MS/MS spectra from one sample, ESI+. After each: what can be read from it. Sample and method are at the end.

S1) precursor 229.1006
LARGE	125.0711 [C6H9N2O+] / 181.0969 [C9H13N2O2+]
MEDIUM	70.0647 [C4H8N+] / 229.1013 [C10H17N2O2S+ (precursor)]
Assignment: [M+H]+ of C10H16N2O2S; a weak lead is cyclo(methionylpropyl), CSCCC1NC(=O)C2CCCN2C1=O or something close to it. Retention time: 2.3 min.
Ranked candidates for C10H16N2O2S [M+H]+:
cyclo(methionylpropyl), CSCCC1NC(=O)C2CCCN2C1=O 60%
something else 40%

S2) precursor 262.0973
LARGE	217.0756 [C15H9N2+] / 262.0969 [C16H12N3O+ (precursor)]
MEDIUM	120.0798 / 219.0920 [C15H11N2+]
Assignment: [M+H]+ of C16H11N3O; best candidate, uncertain: 10H-indolo[3,2-b]quinoline-11-carboxamide, NC(=O)c1c2ccccc2nc2c1[nH]c1ccccc12. Retention time: 4.6 min.
Ranked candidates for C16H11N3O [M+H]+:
10H-indolo[3,2-b]quinoline-11-carboxamide, NC(=O)c1c2ccccc2nc2c1[nH]c1ccccc12 63%
something else 37%

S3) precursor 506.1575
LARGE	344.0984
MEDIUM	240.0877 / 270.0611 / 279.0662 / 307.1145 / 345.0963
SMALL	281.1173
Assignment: Formula candidates: C23H28N3O8S+ (score 0.10, explains 100%). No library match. Retention time: 4.8 min.

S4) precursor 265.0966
LARGE	206.0833 / 265.0966 [C16H13N2O2+ (precursor)]
MEDIUM	167.0596 [C11H7N2+ (*c1nccc2c1[nH]c1ccccc12)] / 219.0913 [C15H11N2+] / 247.0866 [C16H11N2O+]
SMALL	185.0705 [C11H9N2O+] / 235.0858 [C15H11N2O+]
Assignment: Likely Perlolyrine, OCc1ccc(-c2nccc3c2[nH]c2ccccc23)o1 (C16H12N2O2, [M+H]+). Retention time: 5.5 min.
Ranked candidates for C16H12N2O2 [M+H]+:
Perlolyrine, OCc1ccc(-c2nccc3c2[nH]c2ccccc23)o1 73%
something else 27%

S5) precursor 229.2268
LARGE	86.0963 [C5H12N+] / 229.2275 [C13H29N2O+ (precursor)]
MEDIUM	122.0832 / 212.2014 [C13H26NO+]
Assignment: [M+H]+ of C13H28N2O; a weak lead is N-(5-aminopentyl)octanamide, CCCCCCCC(=O)NCCCCCN or something close to it. This structure is predicted, not taken from a compound database. Class: Carboximidic acids and derivatives. Retention time: 6.0 min.
Ranked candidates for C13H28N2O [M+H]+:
N-(5-aminopentyl)octanamide, CCCCCCCC(=O)NCCCCCN (in silico) 71%
something else 29%

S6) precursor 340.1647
LARGE	234.1237 [C12H16N3O2+] / 340.1659 [C19H22N3O3+ (precursor)]
MEDIUM	107.0489 [C7H7O+] / 136.0629 / 168.0531 / 206.1290 [C11H16N3O+] / 219.1001 [C13H15O3+]
SMALL	178.1333 / 190.0968 [C10H12N3O+]
Assignment: Ion C19H22N3O3+, likely [M+H]+ of C19H21N3O3; structure open. Retention time: 6.1 min.

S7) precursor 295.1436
LARGE	120.0805 [C8H10N+] / 295.1439 [C18H19N2O2+ (precursor)]
MEDIUM	103.0539 [C8H7+] / 130.0649 [C9H8N+] / 267.1494 [C17H19N2O+]
SMALL	91.0538 [C7H7+]
Assignment: Ion C18H19N2O2+, likely [M+H]+ of C18H18N2O2; structure open. Retention time: 6.6 min.

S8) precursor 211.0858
LARGE	169.0754 [C11H9N2+] / 193.0754 [C13H9N2+] / 211.0858 [C13H11N2O+ (precursor)]
MEDIUM	167.0595 [C11H7N2+]
SMALL	86.0959 / 115.0536 [C9H7+] / 140.0496 [C10H6N+] / 154.0730
Assignment: Likely 1-acetyl beta carboline, CC(=O)c1nccc2c1[nH]c1ccccc12 (C13H10N2O, [M+H]+). Retention time: 7.6 min.
Ranked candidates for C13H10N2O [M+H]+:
1-acetyl beta carboline, CC(=O)c1nccc2c1[nH]c1ccccc12 74%
1-(3H-benzo[e]benzimidazol-2-yl)ethanone, CC(=O)c1nc2c(ccc3ccccc32)[nH]1 5%
something else 21%

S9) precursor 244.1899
LARGE	100.0751 [C5H10NO+]
MEDIUM	120.0808 [C8H10N+] / 226.1795 [C13H24NO2+]
SMALL	101.0783
Assignment: Ion C13H26NO3+, likely [M+H]+ of C13H25NO3; structure open. Retention time: 7.7 min.

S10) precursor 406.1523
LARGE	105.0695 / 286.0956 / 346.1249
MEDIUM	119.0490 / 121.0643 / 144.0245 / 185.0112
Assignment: Formula: undetermined. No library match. Retention time: 9.2 min.

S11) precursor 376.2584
LARGE	376.2590 [C21H34N3O3+ (precursor)]
MEDIUM	209.1281 [C11H17N2O2+] / 218.1284 [C12H16N3O+] / 275.1751 [C16H23N2O2+] / 292.2014 [C16H26N3O2+] / 302.1859 [C17H24N3O2+]
SMALL	125.0705 [C6H9N2O+] / 191.1173 [C11H15N2O+] / 210.1311 / 343.2245 / 358.2495
Assignment: [M+H]+ of C21H33N3O3; best candidate, uncertain: CC(C)(C)C(=O)Nc1cc(NC(=O)C(C)(C)C)cc(NC(=O)C(C)(C)C)c1. Class: Benzene and substituted derivatives. Retention time: 9.4 min.
Ranked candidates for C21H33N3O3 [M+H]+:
CC(C)(C)C(=O)Nc1cc(NC(=O)C(C)(C)C)cc(NC(=O)C(C)(C)C)c1 69%
something else 31%

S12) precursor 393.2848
LARGE	376.2597 [C21H34N3O3+]
MEDIUM	275.1754 [C16H23N2O2+] / 292.2029 [C16H26N3O2+] / 302.1864
Assignment: [M+NH4]+ of C21H33N3O3; best candidate, uncertain: CC(C)(C)C(=O)Nc1cc(NC(=O)C(C)(C)C)cc(NC(=O)C(C)(C)C)c1. Retention time: 9.5 min.
Ranked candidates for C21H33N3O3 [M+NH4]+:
CC(C)(C)C(=O)Nc1cc(NC(=O)C(C)(C)C)cc(NC(=O)C(C)(C)C)c1 65%
something else 35%

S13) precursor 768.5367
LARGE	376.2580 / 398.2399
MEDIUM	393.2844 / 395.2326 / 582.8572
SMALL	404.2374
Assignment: Ion formula probably C42H70N7O6+. This ion alone may not settle the call. Retention time: 9.5 min.

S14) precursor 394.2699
LARGE	302.1864 / 376.2602 [C21H34N3O3+]
MEDIUM	209.1281 [C11H17N2O2+] / 275.1755 [C16H23N2O2+] / 292.2025 [C16H26N3O2+]
SMALL	218.1293 [C12H16N3O+] / 394.2724 [C21H36N3O4+ (precursor)]
Assignment: Ion C21H36N3O4+, likely [M+H]+ of C21H35N3O4; structure open. Retention time: 9.6 min.
Ranked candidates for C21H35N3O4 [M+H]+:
CC(C)(C)C(=O)NCC1OC(Cc2cc(CN3CCCCC3)on2)CCC1O (in silico) 10%
something else 90%

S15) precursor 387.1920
LARGE	175.0151 / 331.1301 [C17H19N2O5+] / 387.1929 [C21H27N2O5+ (precursor)]
MEDIUM	83.0485 [C5H7O+] / 227.0464 [C12H7N2O3+]
SMALL	101.0597 [C5H9O2+] / 119.0492 [C8H7O+]
Assignment: Ion formula probably C21H27N2O5+. Retention time: 10.0 min.

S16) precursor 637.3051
LARGE	337.0245 / 393.0873 [C15H23O8P2+] / 581.2444 [C29H43O8P2+] / 637.3068 [C33H51O8P2+ (precursor)]
MEDIUM	147.1169 [C11H15+] / 239.0471 / 338.0279 / 394.0907 / 469.1193 [C21H27O8P2+] / 525.1816 [C25H35O8P2+]
SMALL	83.0491 [C5H7O+] / 91.0541 / 133.1010 / 161.1327 / 163.0154 [C5H8O4P+] / 175.0157 / 189.1637 / 227.0471 / 260.9932 / 295.1100
Assignment: Ion formula probably C33H51O8P2+. A better scan would help confirm this. Retention time: 15.7 min.

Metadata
Sample origin: Burkholderia cenocepacia
Mass spectrometer: impact II
Preparation in this study: Culture extracts by ethyl acetate or SPE, LC-MS/MS on a Bruker impact II QTOF, centroided mzXML, feature-based molecular networking with MZmine 2.
Treatment: untreated control
Extract: ethyl acetate
Time: 24 h
Strain: K562
Medium: LB
Dataset: Molecular Networking Example Dataset - Burkholderia LB
MassIVE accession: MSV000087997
